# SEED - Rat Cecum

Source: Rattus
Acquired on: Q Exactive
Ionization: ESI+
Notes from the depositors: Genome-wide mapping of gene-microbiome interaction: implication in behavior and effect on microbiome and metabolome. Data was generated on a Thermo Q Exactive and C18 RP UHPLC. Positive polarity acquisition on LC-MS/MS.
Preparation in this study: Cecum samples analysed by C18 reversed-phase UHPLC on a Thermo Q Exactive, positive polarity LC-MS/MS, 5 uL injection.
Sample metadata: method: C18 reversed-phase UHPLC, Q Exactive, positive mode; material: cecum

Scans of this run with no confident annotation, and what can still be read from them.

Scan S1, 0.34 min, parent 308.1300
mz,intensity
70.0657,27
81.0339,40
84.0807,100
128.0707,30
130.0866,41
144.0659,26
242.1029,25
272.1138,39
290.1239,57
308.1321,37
Fragments with one fitting formula: 144.0659 C6H10NO3+, 130.0866 C6H12NO2+, 128.0707 C6H10NO2+, 84.0807 C5H10N+, 81.0339 C5H5O+. Possible markers: 84.0807 (lysine or pipecolate immonium).

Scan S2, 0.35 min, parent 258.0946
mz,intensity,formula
70.0655,6,C4H8N+
84.0809,8,C5H10N+
86.0963,7,C5H12N+
96.0443,9,C5H6NO+
104.1069,62,C5H14NO+
114.0660,7,
124.9999,6,
166.0977,6,
185.1060,4,
258.0936,100,C9H17NNaO6+ precursor
Best ion formula, uncertain: C9H17NNaO6+. This ion alone may not settle the call.

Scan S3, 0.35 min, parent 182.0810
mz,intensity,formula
87.0440,90,C4H7O2+ (C5H5NO lost)
91.0540,6,C7H7+ (C2H5NO3 lost)
96.0443,100,C5H6NO+ (C4H6O2 lost)
110.0599,7,C6H8NO+ (C3H4O2 lost)
119.0490,21,C8H7O+ (CH5NO2 lost)
123.0439,33,C7H7O2+ (C2H5NO lost)
136.0756,89,C8H10NO+ (CH2O2 lost)
147.0439,18,C9H7O2+ (H2O + NH3 lost)
165.0544,30,C9H9O3+ (NH3 lost)
182.0808,97,C9H12NO3+ precursor
[M+H]+ of C9H11NO3; best candidate, uncertain: Tyrosine, NC(Cc1ccc(O)cc1)C(=O)O.
Chance of each structure for C9H11NO3 [M+H]+: Tyrosine, NC(Cc1ccc(O)cc1)C(=O)O: 0.66; other: 0.34

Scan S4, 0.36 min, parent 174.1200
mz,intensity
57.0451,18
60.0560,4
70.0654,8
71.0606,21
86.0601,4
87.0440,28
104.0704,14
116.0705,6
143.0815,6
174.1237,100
No confident match or formula.

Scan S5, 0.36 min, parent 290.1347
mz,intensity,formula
70.0654,9,C4H8N+
84.0808,20,C5H10N+
87.0441,8,C4H7O2+
146.0924,19,C5H12N3O2+
159.0275,15,C4H5N3O4+•
174.0386,30,C6H8NO5+
175.0015,14,
200.1032,11,C8H14N3O3+ (C3H6O3 lost)
272.1257,13,
290.1341,100,C11H20N3O6+ precursor
Best ion formula, uncertain: C11H20N3O6+. A better scan would help confirm this.

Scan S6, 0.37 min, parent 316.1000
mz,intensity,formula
70.0654,16,C4H8N+
84.0808,16,C5H10N+
101.0596,6,C5H9O2+
114.0663,7,
121.0284,6,C7H5O2+
209.1288,4,
226.0686,28,C8H13NNaO5+ (C3H6O3 lost)
244.0788,20,C8H15NNaO6+ (C3H4O2 lost)
298.0902,4,C11H17NNaO7+ (H2O lost)
316.1008,100,C11H19NNaO8+ precursor
[M+Na]+ of C11H19NO8, probably N-Acetylmuramic Acid, CC(=O)NC1C(O)OC(CO)C(O)C1OC(C)C(=O)O.
Chance of each structure for C11H19NO8 [M+Na]+: N-Acetylmuramic Acid, CC(=O)NC1C(O)OC(CO)C(O)C1OC(C)C(=O)O: 0.85; other: 0.15

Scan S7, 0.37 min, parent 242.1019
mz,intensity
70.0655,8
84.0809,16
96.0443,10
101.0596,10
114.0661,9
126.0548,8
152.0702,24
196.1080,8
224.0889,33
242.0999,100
Losses from the precursor: C6H10O4 to 96.0443. Fragments with one fitting formula: 152.0702 C8H10NO2+, 126.0548 C6H8NO2+, 114.0661 C4H8N3O+, 101.0596 C5H9O2+, 96.0443 C5H6NO+, 84.0809 C5H10N+, 70.0655 C4H8N+. Possible markers: 84.0809 (lysine or pipecolate immonium), 70.0655 (proline immonium).

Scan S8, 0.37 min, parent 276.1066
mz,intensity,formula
84.0443,31,C4H6NO+
84.0808,19,C5H10N+
86.0963,21,C5H12N+
88.0396,13,C3H6NO2+
126.0549,28,C6H8NO2+
138.0549,66,C7H8NO2+
159.0276,100,C6H7O5+
176.0821,15,
230.1383,34,
258.1327,36,
[M+H-H2O]+ of C11H19NO8; best candidate, uncertain: N-Acetylmuramic Acid, CC(=O)NC1C(O)OC(CO)C(O)C1OC(C)C(=O)O. Likely class: Organooxygen compounds.
Chance of each structure: N-Acetylmuramic Acid, CC(=O)NC1C(O)OC(CO)C(O)C1OC(C)C(=O)O as [M+H-H2O]+: 0.67; CC(O)=NC1C2OCC(O2)C(O)C1OC(C)C(=O)O as [M+H]+: 0.17; other: 0.16

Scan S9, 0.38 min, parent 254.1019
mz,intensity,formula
55.0545,9,C4H7+
84.0808,15,C5H10N+
124.0395,21,C6H6NO2+
137.0457,18,
153.0648,11,
154.0489,11,C7H8NO3+
161.0589,9,C10H9O2+ (C2H7NO3 lost)
178.0860,26,C10H12NO2+ (C2H4O3 lost)
195.1111,9,
254.1008,100,C12H16NO5+ precursor
Best ion formula, uncertain: C12H16NO5+.

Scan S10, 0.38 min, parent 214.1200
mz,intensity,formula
55.0547,17,C4H7+
70.0653,57,C4H8N+
82.0652,79,C5H8N+
84.0809,13,C5H10N+
101.0595,18,C5H9O2+
113.0819,15,
114.0662,27,C4H8N3O+
195.1264,16,
196.1084,55,C9H14N3O2+ (H2O lost)
214.1186,100,C9H16N3O3+ precursor
Likely formula C9H15N3O3 ([M+H]+, ion C9H16N3O3+).

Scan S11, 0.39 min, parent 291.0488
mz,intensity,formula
70.0654,24,C4H8N+
81.0334,13,C5H5O+
84.0806,61,C5H10N+
130.0863,24,
144.1020,22,
146.0921,48,
159.0277,28,
174.0384,48,C4H6N4O4+•
175.0015,100,
200.1028,23,
[M+K]+ of C10H12N4O4; best candidate, uncertain: Deoxyinosine, O=c1[nH]cnc2c1ncn2C1CC(O)C(CO)O1.
Chance of each structure for C10H12N4O4 [M+K]+: Deoxyinosine, O=c1[nH]cnc2c1ncn2C1CC(O)C(CO)O1: 0.59; other: 0.41

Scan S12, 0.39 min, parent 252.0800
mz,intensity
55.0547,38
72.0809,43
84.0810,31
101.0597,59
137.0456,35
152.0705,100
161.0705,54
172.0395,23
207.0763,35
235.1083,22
Fragments with one fitting formula: 152.0705 C8H10NO2+, 84.0810 C5H10N+, 72.0809 C4H10N+, 55.0547 C4H7+. Possible markers: 84.0810 (lysine or pipecolate immonium). Formula candidates: C11H14N3O2S+ (73% of fragment height).

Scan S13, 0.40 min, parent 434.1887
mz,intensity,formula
70.0653,7,C4H8N+
72.0810,22,C4H10N+
84.0807,9,C5H10N+
127.0862,17,C6H11N2O+
169.0970,48,C8H13N2O2+
183.1125,7,C9H15N2O2+
201.0688,25,
323.1556,13,C12H27N4O2S2+
416.1781,7,C17H30N5O3S2+ (H2O lost)
434.1880,100,C17H32N5O4S2+ precursor
Likely formula C17H31N5O4S2 ([M+H]+, ion C17H32N5O4S2+). Likely class: Carboxylic acids and derivatives.

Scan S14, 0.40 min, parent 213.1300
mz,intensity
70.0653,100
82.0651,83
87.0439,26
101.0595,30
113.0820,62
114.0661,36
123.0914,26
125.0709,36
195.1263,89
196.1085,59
Unknown.

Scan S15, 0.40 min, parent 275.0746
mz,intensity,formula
70.0652,8,C4H8N+
84.0807,7,C5H10N+
112.0755,6,C6H10NO+
114.0912,5,
116.1067,10,
126.0549,6,C6H8NO2+
133.1335,7,
138.0547,11,C7H8NO2+
159.0276,100,C5H4N4NaO+
275.0764,8,C10H12N4NaO4+ precursor
[M+Na]+ of C10H12N4O4; best candidate, uncertain: Deoxyinosine, O=c1[nH]cnc2c1ncn2C1CC(O)C(CO)O1.
Chance of each structure for C10H12N4O4 [M+Na]+: Deoxyinosine, O=c1[nH]cnc2c1ncn2C1CC(O)C(CO)O1: 0.58; other: 0.42
